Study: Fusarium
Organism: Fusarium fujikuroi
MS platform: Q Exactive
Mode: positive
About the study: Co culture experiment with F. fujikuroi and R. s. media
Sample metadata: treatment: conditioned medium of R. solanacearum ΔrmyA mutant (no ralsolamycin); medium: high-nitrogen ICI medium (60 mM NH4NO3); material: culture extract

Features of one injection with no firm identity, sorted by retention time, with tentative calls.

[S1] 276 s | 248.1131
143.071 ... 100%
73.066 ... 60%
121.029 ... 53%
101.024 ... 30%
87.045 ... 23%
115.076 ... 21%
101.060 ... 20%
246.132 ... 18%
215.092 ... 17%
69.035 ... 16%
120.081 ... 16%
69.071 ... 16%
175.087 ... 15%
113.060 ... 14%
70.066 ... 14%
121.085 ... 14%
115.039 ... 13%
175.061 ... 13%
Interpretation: Fragments with one fitting formula: 115.039 C5H7O3+, 101.060 C5H9O2+, 101.024 C4H5O3+, 87.045 C4H7O2+, 73.066 C4H9O+, 70.066 C4H8N+, 69.071 C5H9+, 69.035 C4H5O+.

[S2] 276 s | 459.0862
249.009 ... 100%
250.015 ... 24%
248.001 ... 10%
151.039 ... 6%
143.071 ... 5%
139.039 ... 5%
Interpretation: Candidate ion formulas, none certain: C15H20N2NaO13+, score 0.14.

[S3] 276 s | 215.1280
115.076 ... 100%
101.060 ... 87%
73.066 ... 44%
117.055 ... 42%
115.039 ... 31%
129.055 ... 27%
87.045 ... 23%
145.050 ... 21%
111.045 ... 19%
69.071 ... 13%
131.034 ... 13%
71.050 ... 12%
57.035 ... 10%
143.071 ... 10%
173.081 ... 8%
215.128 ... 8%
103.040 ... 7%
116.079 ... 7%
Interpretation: Best ion formula, uncertain: C11H19O4+.
Peaks: m/z 57.035 C3H5O+; m/z 69.071 C5H9+; m/z 71.050 C4H7O+; m/z 73.066 C4H9O+; m/z 87.045 C4H7O2+; m/z 101.060 C5H9O2+; m/z 103.040 C4H7O3+; m/z 111.045 C6H7O2+; m/z 115.039 C5H7O3+; m/z 115.076 C6H11O2+; m/z 117.055 C5H9O3+; m/z 129.055 C6H9O3+; m/z 131.034 C5H7O4+; m/z 145.050 C6H9O4+; m/z 173.081 C8H13O4+; m/z 215.128 precursor

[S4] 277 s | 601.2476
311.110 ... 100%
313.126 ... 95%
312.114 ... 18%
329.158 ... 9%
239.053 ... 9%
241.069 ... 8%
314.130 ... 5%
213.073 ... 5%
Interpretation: Candidate ion formulas, none certain: C26H42NaO14+, score 0.32.

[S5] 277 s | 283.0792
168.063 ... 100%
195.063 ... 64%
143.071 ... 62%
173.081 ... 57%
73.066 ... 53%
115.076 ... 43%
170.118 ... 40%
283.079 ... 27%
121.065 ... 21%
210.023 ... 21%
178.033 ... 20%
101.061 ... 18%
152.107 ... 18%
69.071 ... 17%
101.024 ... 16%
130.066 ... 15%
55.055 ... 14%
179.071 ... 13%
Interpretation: Best ion formula, uncertain: C11H16NaO7+. Another ion of the same compound would help confirm this.
Peaks: m/z 55.055 C4H7+; m/z 69.071 C5H9+; m/z 73.066 C4H9O+; m/z 101.024 C4H5O3+; m/z 101.061 C5H9O2+; m/z 115.076 C6H11O2+; m/z 121.065 C8H9O+; m/z 173.081 C8H13O4+; m/z 179.071 C10H11O3+; m/z 195.063 C8H12NaO4+; m/z 283.079 precursor

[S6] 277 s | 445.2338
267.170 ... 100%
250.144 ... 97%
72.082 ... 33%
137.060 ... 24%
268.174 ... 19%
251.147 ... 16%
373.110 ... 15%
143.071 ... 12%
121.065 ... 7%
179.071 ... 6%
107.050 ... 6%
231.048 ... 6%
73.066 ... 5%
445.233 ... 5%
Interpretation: Tentatively JBIR-94, COc1cc(CCC(=O)NCCCCNC(=O)CCc2ccc(O)c(OC)c2)ccc1O (C24H32N2O6, [M+H]+). Likely class: Phenols.
Ranked candidates for C24H32N2O6 [M+H]+: JBIR-94, COc1cc(CCC(=O)NCCCCNC(=O)CCc2ccc(O)c(OC)c2)ccc1O, p=0.66; none of these, p=0.34
Peaks: m/z 72.082 C4H10N+; m/z 73.066 C4H9O+; m/z 107.050 C7H7O+; m/z 121.065 C8H9O+; m/z 137.060 C8H9O2+; m/z 179.071 C10H11O3+; m/z 250.144 C14H20NO3+; m/z 267.170 C14H23N2O3+; m/z 445.233 precursor

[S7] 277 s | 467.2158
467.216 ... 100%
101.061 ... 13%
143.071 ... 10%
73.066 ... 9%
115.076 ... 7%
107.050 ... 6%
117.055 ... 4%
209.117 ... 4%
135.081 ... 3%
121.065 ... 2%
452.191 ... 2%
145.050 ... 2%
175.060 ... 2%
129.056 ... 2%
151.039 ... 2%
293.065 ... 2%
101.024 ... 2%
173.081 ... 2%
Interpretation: Tentatively JBIR-94, COc1cc(CCC(=O)NCCCCNC(=O)CCc2ccc(O)c(OC)c2)ccc1O (C24H32N2O6, [M+Na]+). Another ion of the same compound would help confirm this.
Peaks: m/z 73.066 C4H9O+; m/z 101.024 C4H5O3+; m/z 101.061 C5H9O2+; m/z 107.050 C7H7O+; m/z 115.076 C6H11O2+; m/z 117.055 C5H9O3+; m/z 121.065 C8H9O+; m/z 129.056 C6H9O3+; m/z 135.081 C9H11O+; m/z 145.050 C6H9O4+; m/z 151.039 C8H7O3+; m/z 173.081 C8H13O4+; m/z 175.060 C7H11O5+; m/z 452.191 C23H29N2NaO6+•; m/z 467.216 precursor

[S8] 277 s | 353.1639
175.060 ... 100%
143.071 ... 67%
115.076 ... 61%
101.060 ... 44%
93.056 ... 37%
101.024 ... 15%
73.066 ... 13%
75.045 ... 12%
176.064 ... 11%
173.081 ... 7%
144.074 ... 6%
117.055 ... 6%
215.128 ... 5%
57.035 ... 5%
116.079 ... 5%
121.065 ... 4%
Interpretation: Fragments with one fitting formula: 117.055 C5H9O3+, 101.060 C5H9O2+, 101.024 C4H5O3+, 93.056 C3H9O3+, 75.045 C3H7O2+, 73.066 C4H9O+. Candidate ion formulas, none certain: C15H29O7S+, score 0.10.

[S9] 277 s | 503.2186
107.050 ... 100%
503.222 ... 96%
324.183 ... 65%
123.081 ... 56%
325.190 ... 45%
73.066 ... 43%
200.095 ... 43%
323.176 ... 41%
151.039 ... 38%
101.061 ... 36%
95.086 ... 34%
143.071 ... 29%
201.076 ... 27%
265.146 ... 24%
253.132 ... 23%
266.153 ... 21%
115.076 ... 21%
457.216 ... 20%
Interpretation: Neutral losses: CH2O2 to 457.216. Fragments with one fitting formula: 107.050 C7H7O+, 101.061 C5H9O2+, 95.086 C7H11+, 73.066 C4H9O+. Candidate ion formulas, none certain: C29H31N2O6+, score 0.20; C26H35N2O6S+, score 0.10.

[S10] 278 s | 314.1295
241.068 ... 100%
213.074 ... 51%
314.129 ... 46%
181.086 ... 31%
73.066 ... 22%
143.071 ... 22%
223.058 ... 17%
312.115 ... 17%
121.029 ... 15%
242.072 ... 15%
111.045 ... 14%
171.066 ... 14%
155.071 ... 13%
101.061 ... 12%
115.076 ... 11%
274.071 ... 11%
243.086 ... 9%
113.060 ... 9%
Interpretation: Fragments with one fitting formula: 101.061 C5H9O2+, 73.066 C4H9O+.

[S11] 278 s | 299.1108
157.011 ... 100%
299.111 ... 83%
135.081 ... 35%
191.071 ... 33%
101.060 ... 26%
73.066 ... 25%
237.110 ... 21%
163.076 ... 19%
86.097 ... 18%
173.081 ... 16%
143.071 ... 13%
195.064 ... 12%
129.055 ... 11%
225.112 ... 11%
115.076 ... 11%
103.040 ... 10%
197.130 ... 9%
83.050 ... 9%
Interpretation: Neutral losses: C2H2O3 to 225.112. Fragments with one fitting formula: 103.040 C4H7O3+, 101.060 C5H9O2+, 86.097 C5H12N+, 83.050 C5H7O+, 73.066 C4H9O+.

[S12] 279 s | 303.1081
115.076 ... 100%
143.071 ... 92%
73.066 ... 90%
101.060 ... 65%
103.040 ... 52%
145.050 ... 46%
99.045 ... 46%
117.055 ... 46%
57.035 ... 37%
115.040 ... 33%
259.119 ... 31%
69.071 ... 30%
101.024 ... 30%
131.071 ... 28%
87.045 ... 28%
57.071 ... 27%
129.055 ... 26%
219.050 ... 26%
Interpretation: Neutral losses: CO2 to 259.119. Fragments with one fitting formula: 117.055 C5H9O3+, 115.040 C5H7O3+, 103.040 C4H7O3+, 101.060 C5H9O2+, 101.024 C4H5O3+, 99.045 C5H7O2+, 87.045 C4H7O2+, 73.066 C4H9O+, 69.071 C5H9+, 57.071 C4H9+, 57.035 C3H5O+.

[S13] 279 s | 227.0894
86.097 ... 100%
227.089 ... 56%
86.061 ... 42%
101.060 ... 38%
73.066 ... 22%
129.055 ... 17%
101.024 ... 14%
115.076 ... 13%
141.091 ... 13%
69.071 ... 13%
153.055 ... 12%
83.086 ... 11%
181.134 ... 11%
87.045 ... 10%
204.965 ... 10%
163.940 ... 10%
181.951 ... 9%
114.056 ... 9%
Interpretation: Fragments with one fitting formula: 101.060 C5H9O2+, 101.024 C4H5O3+, 87.045 C4H7O2+, 86.061 C4H8NO+, 83.086 C6H11+, 73.066 C4H9O+, 69.071 C5H9+.

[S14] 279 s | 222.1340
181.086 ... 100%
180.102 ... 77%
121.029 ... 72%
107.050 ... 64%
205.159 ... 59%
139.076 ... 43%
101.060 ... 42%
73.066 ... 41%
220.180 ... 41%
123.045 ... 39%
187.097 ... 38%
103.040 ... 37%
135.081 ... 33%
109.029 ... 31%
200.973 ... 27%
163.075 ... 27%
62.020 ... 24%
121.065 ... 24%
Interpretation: Neutral losses: H2O + NH3 to 187.097. Fragments with one fitting formula: 103.040 C4H7O3+, 101.060 C5H9O2+, 73.066 C4H9O+.

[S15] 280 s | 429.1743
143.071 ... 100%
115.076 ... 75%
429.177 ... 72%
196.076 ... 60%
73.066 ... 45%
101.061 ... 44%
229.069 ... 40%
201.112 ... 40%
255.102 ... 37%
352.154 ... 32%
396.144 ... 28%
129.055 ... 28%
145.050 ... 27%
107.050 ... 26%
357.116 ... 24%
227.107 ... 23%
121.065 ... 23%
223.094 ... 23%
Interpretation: Fragments with one fitting formula: 101.061 C5H9O2+, 73.066 C4H9O+.

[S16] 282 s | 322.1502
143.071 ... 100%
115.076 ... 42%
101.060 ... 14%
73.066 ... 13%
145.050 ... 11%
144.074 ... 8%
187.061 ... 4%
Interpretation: Best ion formula, uncertain: C13H24NO8+.
Peaks: m/z 73.066 C4H9O+; m/z 101.060 C5H9O2+; m/z 115.076 C6H11O2+; m/z 145.050 C6H9O4+; m/z 187.061 C8H11O5+

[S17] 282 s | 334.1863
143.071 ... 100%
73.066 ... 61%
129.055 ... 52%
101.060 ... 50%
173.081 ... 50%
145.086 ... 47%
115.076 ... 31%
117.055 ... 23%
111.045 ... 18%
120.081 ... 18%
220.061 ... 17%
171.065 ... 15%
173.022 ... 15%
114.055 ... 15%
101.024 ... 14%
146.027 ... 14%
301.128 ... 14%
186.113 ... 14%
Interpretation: Best ion formula, uncertain: C15H28NO7+.
Peaks: m/z 73.066 C4H9O+; m/z 101.024 C4H5O3+; m/z 101.060 C5H9O2+; m/z 111.045 C6H7O2+; m/z 115.076 C6H11O2+; m/z 117.055 C5H9O3+; m/z 129.055 C6H9O3+; m/z 145.086 C7H13O3+; m/z 171.065 C8H11O4+; m/z 173.081 C8H13O4+; m/z 186.113 C9H16NO3+

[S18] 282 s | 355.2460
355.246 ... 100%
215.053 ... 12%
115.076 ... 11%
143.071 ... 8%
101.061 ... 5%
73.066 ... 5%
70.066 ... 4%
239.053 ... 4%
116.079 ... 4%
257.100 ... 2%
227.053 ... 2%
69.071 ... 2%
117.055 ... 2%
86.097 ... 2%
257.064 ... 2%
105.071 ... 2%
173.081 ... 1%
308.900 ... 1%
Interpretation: Fragments with one fitting formula: 117.055 C5H9O3+, 105.071 C8H9+, 101.061 C5H9O2+, 86.097 C5H12N+, 73.066 C4H9O+, 70.066 C4H8N+, 69.071 C5H9+.

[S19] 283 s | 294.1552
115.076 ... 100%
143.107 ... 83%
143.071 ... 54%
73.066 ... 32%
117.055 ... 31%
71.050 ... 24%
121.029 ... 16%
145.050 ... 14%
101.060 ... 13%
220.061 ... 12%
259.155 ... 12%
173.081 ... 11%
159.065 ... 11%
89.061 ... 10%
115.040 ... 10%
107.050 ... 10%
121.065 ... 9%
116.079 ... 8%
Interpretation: Best ion formula, uncertain: C12H24NO7+.
Peaks: m/z 71.050 C4H7O+; m/z 73.066 C4H9O+; m/z 89.061 C4H9O2+; m/z 101.060 C5H9O2+; m/z 107.050 C7H7O+; m/z 115.040 C5H7O3+; m/z 115.076 C6H11O2+; m/z 117.055 C5H9O3+; m/z 121.029 C7H5O2+; m/z 121.065 C8H9O+; m/z 143.107 C8H15O2+; m/z 145.050 C6H9O4+; m/z 159.065 C7H11O4+; m/z 173.081 C8H13O4+

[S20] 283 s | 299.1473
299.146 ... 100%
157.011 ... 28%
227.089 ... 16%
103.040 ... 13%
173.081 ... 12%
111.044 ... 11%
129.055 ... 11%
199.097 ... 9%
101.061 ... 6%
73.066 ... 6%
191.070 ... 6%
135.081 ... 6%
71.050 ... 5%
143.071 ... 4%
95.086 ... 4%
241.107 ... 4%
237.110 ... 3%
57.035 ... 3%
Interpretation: Fragments with one fitting formula: 103.040 C4H7O3+, 101.061 C5H9O2+, 95.086 C7H11+, 73.066 C4H9O+, 71.050 C4H7O+, 57.035 C3H5O+.

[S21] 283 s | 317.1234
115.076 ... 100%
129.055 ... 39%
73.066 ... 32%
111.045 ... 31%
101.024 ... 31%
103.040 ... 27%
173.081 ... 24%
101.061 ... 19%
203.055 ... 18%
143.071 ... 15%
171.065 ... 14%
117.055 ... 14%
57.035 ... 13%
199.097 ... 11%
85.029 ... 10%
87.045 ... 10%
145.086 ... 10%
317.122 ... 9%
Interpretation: Neutral losses: C6H10O4 to 171.065. Candidate ion formulas, none certain: C14H21O8+, score 0.84. Top candidate: [M+H]+ of C14H20O8. Under C14H21O8+: peaks explained: 203.055 C8H11O6+, 199.097 C10H15O4+, 173.081 C8H13O4+, 171.065 C8H11O4+, 145.086 C7H13O3+, 129.055 C6H9O3+, 117.055 C5H9O3+, 115.076 C6H11O2+, 111.045 C6H7O2+, 103.040 C4H7O3+, 101.061 C5H9O2+, 101.024 C4H5O3+, 87.045 C4H7O2+, 85.029 C4H5O2+, 73.066 C4H9O+, 57.035 C3H5O+.

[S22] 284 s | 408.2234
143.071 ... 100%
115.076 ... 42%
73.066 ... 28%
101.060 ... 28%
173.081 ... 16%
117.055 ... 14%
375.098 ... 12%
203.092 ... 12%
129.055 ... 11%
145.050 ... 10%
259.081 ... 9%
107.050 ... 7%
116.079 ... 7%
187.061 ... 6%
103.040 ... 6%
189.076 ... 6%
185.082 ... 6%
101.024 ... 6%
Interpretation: Candidate ion formulas, none certain: C18H34NO9+, score 0.52. Top candidate: [M+NH4]+ of C18H30O9. Under C18H34NO9+: fragment formulas: 203.092 C9H15O5+, 189.076 C8H13O5+, 187.061 C8H11O5+, 185.082 C9H13O4+, 173.081 C8H13O4+, 145.050 C6H9O4+, 129.055 C6H9O3+, 117.055 C5H9O3+, 115.076 C6H11O2+, 107.050 C7H7O+, 103.040 C4H7O3+, 101.060 C5H9O2+, 101.024 C4H5O3+, 73.066 C4H9O+.

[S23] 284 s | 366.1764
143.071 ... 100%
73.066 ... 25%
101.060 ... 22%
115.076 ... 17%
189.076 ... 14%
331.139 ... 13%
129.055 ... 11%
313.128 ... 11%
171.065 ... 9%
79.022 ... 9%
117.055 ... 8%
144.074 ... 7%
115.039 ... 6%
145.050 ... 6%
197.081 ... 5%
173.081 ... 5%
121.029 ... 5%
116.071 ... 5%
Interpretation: Neutral losses: H2O + NH3 to 331.139. Candidate ion formulas, none certain: C15H28NO9+, score 0.55. Top candidate: [M+NH4]+ of C15H24O9. Under C15H28NO9+: peaks explained: 331.139 C15H23O8+, 313.128 C15H21O7+, 197.081 C10H13O4+, 189.076 C8H13O5+, 173.081 C8H13O4+, 171.065 C8H11O4+, 145.050 C6H9O4+, 129.055 C6H9O3+, 121.029 C7H5O2+, 117.055 C5H9O3+, 115.076 C6H11O2+, 115.039 C5H7O3+, 101.060 C5H9O2+, 73.066 C4H9O+.

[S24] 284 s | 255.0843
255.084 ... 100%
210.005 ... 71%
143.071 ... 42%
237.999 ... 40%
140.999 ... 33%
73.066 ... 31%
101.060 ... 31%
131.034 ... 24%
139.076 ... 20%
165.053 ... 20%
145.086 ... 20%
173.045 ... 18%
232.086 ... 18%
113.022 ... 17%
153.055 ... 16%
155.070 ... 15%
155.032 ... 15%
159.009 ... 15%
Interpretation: Fragments with one fitting formula: 101.060 C5H9O2+, 73.066 C4H9O+.

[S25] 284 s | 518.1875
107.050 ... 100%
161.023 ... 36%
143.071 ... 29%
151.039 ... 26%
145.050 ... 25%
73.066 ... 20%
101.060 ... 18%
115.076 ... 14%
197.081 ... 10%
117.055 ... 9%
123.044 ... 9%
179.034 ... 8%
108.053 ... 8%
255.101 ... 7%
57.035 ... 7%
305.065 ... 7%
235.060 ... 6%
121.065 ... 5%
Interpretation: Best ion formula, uncertain: C22H32NO13+.
Peaks: m/z 57.035 C3H5O+; m/z 73.066 C4H9O+; m/z 101.060 C5H9O2+; m/z 107.050 C7H7O+; m/z 115.076 C6H11O2+; m/z 117.055 C5H9O3+; m/z 121.065 C8H9O+; m/z 123.044 C7H7O2+; m/z 145.050 C6H9O4+; m/z 151.039 C8H7O3+; m/z 161.023 C9H5O3+; m/z 179.034 C9H7O4+; m/z 197.081 C10H13O4+; m/z 235.060 C12H11O5+; m/z 255.101 C16H15O3+
